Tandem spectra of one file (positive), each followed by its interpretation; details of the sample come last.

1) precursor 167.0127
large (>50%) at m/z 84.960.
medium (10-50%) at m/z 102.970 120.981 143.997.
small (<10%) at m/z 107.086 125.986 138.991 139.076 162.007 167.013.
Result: Reads as inorganic or metal-containing ion. Retention time: 493 s.

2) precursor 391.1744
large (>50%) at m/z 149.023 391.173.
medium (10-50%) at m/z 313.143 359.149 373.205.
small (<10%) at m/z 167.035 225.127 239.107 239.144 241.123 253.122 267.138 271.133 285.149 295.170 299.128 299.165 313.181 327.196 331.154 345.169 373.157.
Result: Ion C21H27O7+, likely [M+H]+ of C21H26O7; structure open. Retention time: 500 s.
Peaks: m/z 391.173 precursor | m/z 359.149 C20H23O6+ | m/z 345.169 C20H25O5+ | m/z 331.154 C19H23O5+ | m/z 313.181 C20H25O3+ | m/z 313.143 C19H21O4+ | m/z 299.165 C19H23O3+ | m/z 299.128 C18H19O4+ | m/z 295.170 C20H23O2+ | m/z 285.149 C18H21O3+ | m/z 271.133 C17H19O3+ | m/z 267.138 C18H19O2+ | m/z 253.122 C17H17O2+ | m/z 241.123 C16H17O2+ | m/z 239.144 C17H19O+ | m/z 239.107 C16H15O2+ | m/z 225.127 C16H17O+ | m/z 167.035 C8H7O4+ | m/z 149.023 C8H5O3+

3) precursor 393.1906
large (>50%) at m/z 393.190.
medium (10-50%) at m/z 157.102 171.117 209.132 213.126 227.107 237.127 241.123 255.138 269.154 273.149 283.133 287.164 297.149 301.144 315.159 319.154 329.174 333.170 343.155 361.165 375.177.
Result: Ion C21H29O7+, likely [M+H]+ of C21H28O7; structure open. Retention time: 512 s.
Peaks: m/z 393.190 precursor | m/z 361.165 C20H25O6+ | m/z 343.155 C20H23O5+ | m/z 333.170 C19H25O5+ | m/z 329.174 C20H25O4+ | m/z 319.154 C18H23O5+ | m/z 315.159 C19H23O4+ | m/z 301.144 C18H21O4+ | m/z 297.149 C19H21O3+ | m/z 287.164 C18H23O3+ | m/z 283.133 C18H19O3+ | m/z 273.149 C17H21O3+ | m/z 269.154 C18H21O2+ | m/z 255.138 C17H19O2+ | m/z 241.123 C16H17O2+ | m/z 227.107 C15H15O2+ | m/z 209.132 C16H17+ | m/z 171.117 C13H15+ | m/z 157.102 C12H13+

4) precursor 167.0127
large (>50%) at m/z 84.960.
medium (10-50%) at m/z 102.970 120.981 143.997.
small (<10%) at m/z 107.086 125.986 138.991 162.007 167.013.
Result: Reads as inorganic or metal-containing ion. Retention time: 505 s.

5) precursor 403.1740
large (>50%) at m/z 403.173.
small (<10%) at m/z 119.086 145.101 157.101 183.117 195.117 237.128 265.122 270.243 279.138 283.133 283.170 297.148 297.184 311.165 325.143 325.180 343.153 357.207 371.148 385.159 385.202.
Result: Best ion formula, uncertain: C22H27O7+. A better scan would help confirm this. Retention time: 491 s.
Peaks: m/z 403.173 precursor | m/z 371.148 C21H23O6+ | m/z 343.153 C20H23O5+ | m/z 325.180 C21H25O3+ | m/z 325.143 C20H21O4+ | m/z 297.184 C20H25O2+ | m/z 297.148 C19H21O3+ | m/z 283.170 C19H23O2+ | m/z 283.133 C18H19O3+ | m/z 279.138 C19H19O2+ | m/z 265.122 C18H17O2+ | m/z 237.128 C17H17O+ | m/z 195.117 C15H15+ | m/z 183.117 C14H15+ | m/z 157.101 C12H13+ | m/z 145.101 C11H13+ | m/z 119.086 C9H11+

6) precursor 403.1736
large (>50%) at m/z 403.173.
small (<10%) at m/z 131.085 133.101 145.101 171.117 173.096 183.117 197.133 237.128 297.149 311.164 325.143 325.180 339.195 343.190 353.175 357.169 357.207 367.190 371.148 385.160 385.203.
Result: Probably not a sample metabolite as such: calcium adduct ion, CaC16H31N2O7+. Retention time: 497 s.

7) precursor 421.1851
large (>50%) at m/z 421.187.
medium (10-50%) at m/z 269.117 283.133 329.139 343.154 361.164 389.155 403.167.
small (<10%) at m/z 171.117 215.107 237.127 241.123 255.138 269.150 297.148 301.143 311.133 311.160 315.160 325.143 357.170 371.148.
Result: Ion C22H29O8+, likely [M+H]+ of C22H28O8; structure open. Retention time: 492 s.
Peaks: m/z 421.187 precursor | m/z 371.148 C21H23O6+ | m/z 361.164 C20H25O6+ | m/z 357.170 C21H25O5+ | m/z 343.154 C20H23O5+ | m/z 329.139 C19H21O5+ | m/z 325.143 C20H21O4+ | m/z 315.160 C19H23O4+ | m/z 301.143 C18H21O4+ | m/z 297.148 C19H21O3+ | m/z 283.133 C18H19O3+ | m/z 269.117 C17H17O3+ | m/z 255.138 C17H19O2+ | m/z 241.123 C16H17O2+ | m/z 237.127 C17H17O+ | m/z 215.107 C14H15O2+ | m/z 171.117 C13H15+

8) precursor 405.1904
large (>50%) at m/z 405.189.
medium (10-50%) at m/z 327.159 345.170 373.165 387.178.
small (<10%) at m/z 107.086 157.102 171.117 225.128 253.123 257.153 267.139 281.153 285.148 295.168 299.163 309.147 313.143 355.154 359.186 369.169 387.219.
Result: Ion C22H29O7+, likely [M+H]+ of C22H28O7; structure open. Retention time: 506 s.
Peaks: m/z 405.189 precursor | m/z 373.165 C21H25O6+ | m/z 369.169 C22H25O5+ | m/z 359.186 C21H27O5+ | m/z 355.154 C21H23O5+ | m/z 345.170 C20H25O5+ | m/z 327.159 C20H23O4+ | m/z 313.143 C19H21O4+ | m/z 299.163 C19H23O3+ | m/z 295.168 C20H23O2+ | m/z 285.148 C18H21O3+ | m/z 281.153 C19H21O2+ | m/z 267.139 C18H19O2+ | m/z 257.153 C17H21O2+ | m/z 253.123 C17H17O2+ | m/z 225.128 C16H17O+ | m/z 171.117 C13H15+ | m/z 157.102 C12H13+ | m/z 107.086 C8H11+

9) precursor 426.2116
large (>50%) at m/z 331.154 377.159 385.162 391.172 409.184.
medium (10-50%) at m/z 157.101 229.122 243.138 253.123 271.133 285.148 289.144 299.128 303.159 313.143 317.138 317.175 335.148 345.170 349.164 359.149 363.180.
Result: Ion C21H32NO8+, likely [M+NH4]+ of C21H28O8; structure open. Retention time: 492 s.
Peaks: m/z 377.159 C20H25O7+ | m/z 363.180 C20H27O6+ | m/z 359.149 C20H23O6+ | m/z 349.164 C19H25O6+ | m/z 345.170 C20H25O5+ | m/z 331.154 C19H23O5+ | m/z 317.175 C19H25O4+ | m/z 317.138 C18H21O5+ | m/z 313.143 C19H21O4+ | m/z 303.159 C18H23O4+ | m/z 299.128 C18H19O4+ | m/z 289.144 C17H21O4+ | m/z 285.148 C18H21O3+ | m/z 243.138 C16H19O2+ | m/z 229.122 C15H17O2+ | m/z 157.101 C12H13+

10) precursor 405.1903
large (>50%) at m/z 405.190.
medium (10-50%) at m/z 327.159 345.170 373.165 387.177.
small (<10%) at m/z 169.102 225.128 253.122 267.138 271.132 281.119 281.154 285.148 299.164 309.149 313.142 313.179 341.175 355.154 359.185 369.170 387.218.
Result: Ion C22H29O7+, likely [M+H]+ of C22H28O7; structure open. Retention time: 500 s.
Peaks: m/z 405.190 precursor | m/z 373.165 C21H25O6+ | m/z 369.170 C22H25O5+ | m/z 359.185 C21H27O5+ | m/z 355.154 C21H23O5+ | m/z 345.170 C20H25O5+ | m/z 341.175 C21H25O4+ | m/z 327.159 C20H23O4+ | m/z 313.179 C20H25O3+ | m/z 313.142 C19H21O4+ | m/z 309.149 C20H21O3+ | m/z 299.164 C19H23O3+ | m/z 285.148 C18H21O3+ | m/z 281.154 C19H21O2+ | m/z 271.132 C17H19O3+ | m/z 267.138 C18H19O2+ | m/z 253.122 C17H17O2+ | m/z 225.128 C16H17O+ | m/z 169.102 C13H13+

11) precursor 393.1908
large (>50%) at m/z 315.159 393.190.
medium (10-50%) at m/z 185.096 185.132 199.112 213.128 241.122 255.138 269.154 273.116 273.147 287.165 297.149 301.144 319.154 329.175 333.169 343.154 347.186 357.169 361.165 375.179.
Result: Ion C21H29O7+, likely [M+H]+ of C21H28O7; structure open. Retention time: 504 s.
Peaks: m/z 393.190 precursor | m/z 361.165 C20H25O6+ | m/z 357.169 C21H25O5+ | m/z 347.186 C20H27O5+ | m/z 343.154 C20H23O5+ | m/z 333.169 C19H25O5+ | m/z 329.175 C20H25O4+ | m/z 319.154 C18H23O5+ | m/z 315.159 C19H23O4+ | m/z 301.144 C18H21O4+ | m/z 297.149 C19H21O3+ | m/z 287.165 C18H23O3+ | m/z 269.154 C18H21O2+ | m/z 255.138 C17H19O2+ | m/z 241.122 C16H17O2+ | m/z 213.128 C15H17O+ | m/z 199.112 C14H15O+ | m/z 185.132 C14H17+ | m/z 185.096 C13H13O+

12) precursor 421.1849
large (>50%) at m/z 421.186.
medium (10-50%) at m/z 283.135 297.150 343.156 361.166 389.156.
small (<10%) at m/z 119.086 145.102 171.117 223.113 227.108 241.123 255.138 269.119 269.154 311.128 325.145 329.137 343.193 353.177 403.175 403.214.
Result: Ion C22H29O8+, likely [M+H]+ of C22H28O8; structure open. Retention time: 509 s.

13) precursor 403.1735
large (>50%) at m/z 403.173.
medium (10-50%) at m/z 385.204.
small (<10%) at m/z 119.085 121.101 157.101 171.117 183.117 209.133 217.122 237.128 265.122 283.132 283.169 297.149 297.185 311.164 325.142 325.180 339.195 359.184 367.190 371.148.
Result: Ion C20H28NaO7+, likely [M+Na]+ of C20H28O7; structure open. Class: Prenol lipids. A better scan would help confirm this. Retention time: 516 s.
Peaks: m/z 403.173 precursor | m/z 311.164 C20H23O3+ | m/z 297.149 C19H21O3+ | m/z 283.169 C19H23O2+ | m/z 265.122 C18H17O2+ | m/z 237.128 C17H17O+ | m/z 217.122 C14H17O2+ | m/z 209.133 C16H17+ | m/z 183.117 C14H15+ | m/z 171.117 C13H15+ | m/z 157.101 C12H13+ | m/z 121.101 C9H13+ | m/z 119.085 C9H11+

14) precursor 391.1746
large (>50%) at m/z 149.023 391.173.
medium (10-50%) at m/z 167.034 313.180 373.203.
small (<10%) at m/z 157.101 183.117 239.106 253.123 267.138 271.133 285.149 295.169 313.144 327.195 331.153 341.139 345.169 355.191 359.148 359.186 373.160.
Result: Ion C21H27O7+, likely [M+H]+ of C21H26O7; structure open. Retention time: 507 s.
Peaks: m/z 391.173 precursor | m/z 359.148 C20H23O6+ | m/z 345.169 C20H25O5+ | m/z 341.139 C20H21O5+ | m/z 331.153 C19H23O5+ | m/z 313.180 C20H25O3+ | m/z 313.144 C19H21O4+ | m/z 295.169 C20H23O2+ | m/z 285.149 C18H21O3+ | m/z 271.133 C17H19O3+ | m/z 267.138 C18H19O2+ | m/z 253.123 C17H17O2+ | m/z 239.106 C16H15O2+ | m/z 183.117 C14H15+ | m/z 167.034 C8H7O4+ | m/z 157.101 C12H13+ | m/z 149.023 C8H5O3+

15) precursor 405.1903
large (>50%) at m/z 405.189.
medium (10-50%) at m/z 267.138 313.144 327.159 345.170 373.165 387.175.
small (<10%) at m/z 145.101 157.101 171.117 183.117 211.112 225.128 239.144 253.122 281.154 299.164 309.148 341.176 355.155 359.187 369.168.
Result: Ion C22H29O7+, likely [M+H]+ of C22H28O7; structure open. Retention time: 515 s.
Peaks: m/z 405.189 precursor | m/z 373.165 C21H25O6+ | m/z 355.155 C21H23O5+ | m/z 345.170 C20H25O5+ | m/z 341.176 C21H25O4+ | m/z 327.159 C20H23O4+ | m/z 313.144 C19H21O4+ | m/z 309.148 C20H21O3+ | m/z 299.164 C19H23O3+ | m/z 281.154 C19H21O2+ | m/z 267.138 C18H19O2+ | m/z 253.122 C17H17O2+ | m/z 239.144 C17H19O+ | m/z 225.128 C16H17O+ | m/z 211.112 C15H15O+ | m/z 183.117 C14H15+ | m/z 171.117 C13H15+ | m/z 157.101 C12H13+ | m/z 145.101 C11H13+

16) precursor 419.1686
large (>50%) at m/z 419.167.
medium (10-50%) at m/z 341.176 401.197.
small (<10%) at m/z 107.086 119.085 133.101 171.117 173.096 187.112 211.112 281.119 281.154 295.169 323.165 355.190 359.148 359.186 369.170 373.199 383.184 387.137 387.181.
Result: Reads as metal adduct ion. Retention time: 503 s.

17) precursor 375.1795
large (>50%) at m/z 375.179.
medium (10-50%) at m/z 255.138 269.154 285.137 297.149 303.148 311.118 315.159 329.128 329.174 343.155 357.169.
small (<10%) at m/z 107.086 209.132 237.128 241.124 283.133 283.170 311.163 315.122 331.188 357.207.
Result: Best ion formula, uncertain: C21H27O6+. Retention time: 510 s.
Peaks: m/z 375.179 precursor | m/z 357.169 C21H25O5+ | m/z 329.174 C20H25O4+ | m/z 315.159 C19H23O4+ | m/z 315.122 C18H19O5+ | m/z 297.149 C19H21O3+ | m/z 283.170 C19H23O2+ | m/z 283.133 C18H19O3+ | m/z 269.154 C18H21O2+ | m/z 255.138 C17H19O2+ | m/z 237.128 C17H17O+ | m/z 209.132 C16H17+ | m/z 107.086 C8H11+

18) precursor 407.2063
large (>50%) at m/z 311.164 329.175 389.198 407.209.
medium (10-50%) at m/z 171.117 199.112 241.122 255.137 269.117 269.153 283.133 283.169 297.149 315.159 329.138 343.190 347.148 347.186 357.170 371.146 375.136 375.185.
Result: Ion C22H31O7+, likely [M+H]+ of C22H30O7; structure open. Retention time: 515 s.
Peaks: m/z 407.209 precursor | m/z 357.170 C21H25O5+ | m/z 347.186 C20H27O5+ | m/z 347.148 C19H23O6+ | m/z 343.190 C21H27O4+ | m/z 329.175 C20H25O4+ | m/z 329.138 C19H21O5+ | m/z 315.159 C19H23O4+ | m/z 311.164 C20H23O3+ | m/z 297.149 C19H21O3+ | m/z 283.169 C19H23O2+ | m/z 269.153 C18H21O2+ | m/z 255.137 C17H19O2+ | m/z 241.122 C16H17O2+ | m/z 199.112 C14H15O+ | m/z 171.117 C13H15+

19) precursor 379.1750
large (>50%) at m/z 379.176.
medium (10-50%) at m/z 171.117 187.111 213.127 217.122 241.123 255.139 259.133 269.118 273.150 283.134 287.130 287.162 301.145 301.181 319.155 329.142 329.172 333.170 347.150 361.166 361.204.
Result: Ion C20H27O7+, likely [M+H]+ of C20H26O7; structure open. Retention time: 493 s.

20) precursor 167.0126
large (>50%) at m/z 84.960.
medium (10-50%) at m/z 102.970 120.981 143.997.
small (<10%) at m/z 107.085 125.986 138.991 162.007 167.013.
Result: Reads as inorganic or metal-containing ion. Retention time: 499 s.

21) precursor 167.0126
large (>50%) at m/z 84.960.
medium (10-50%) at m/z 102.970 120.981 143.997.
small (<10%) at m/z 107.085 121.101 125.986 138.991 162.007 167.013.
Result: Reads as inorganic or metal-containing ion. Retention time: 487 s.

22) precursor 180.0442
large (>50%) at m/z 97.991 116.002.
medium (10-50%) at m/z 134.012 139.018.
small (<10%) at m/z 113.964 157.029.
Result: Probably not a sample metabolite as such: calcium adduct ion, CaC6H10N3O+. Retention time: 514 s.

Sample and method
Source given for the study: environmental samples
Instrument: Q Exactive
Preparation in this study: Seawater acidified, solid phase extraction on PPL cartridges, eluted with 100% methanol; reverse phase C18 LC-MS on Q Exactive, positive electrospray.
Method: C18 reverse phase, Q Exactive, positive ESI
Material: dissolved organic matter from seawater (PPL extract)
Extract: solid phase extraction (PPL), methanol
Dataset: Lab ETNP 2017 and 2018
